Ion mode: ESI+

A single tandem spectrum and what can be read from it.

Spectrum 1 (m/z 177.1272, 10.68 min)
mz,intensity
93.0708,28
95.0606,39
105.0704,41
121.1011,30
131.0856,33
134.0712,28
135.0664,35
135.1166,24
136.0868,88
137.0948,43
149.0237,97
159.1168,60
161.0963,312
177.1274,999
Likely formula C12H16O ([M+H]+, ion C12H17O+).
Peaks:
177.1274 C12H17O+ (precursor)
161.0963 C11H13O+ loss of CH4
159.1168 C12H15+ loss of H2O
135.1166 C10H15+ loss of C2H2O
131.0856 C10H11+ loss of C2H6O
121.1011 C9H13+ loss of C3H4O
105.0704 C8H9+ loss of C4H8O
93.0708 C7H9+ loss of C5H8O
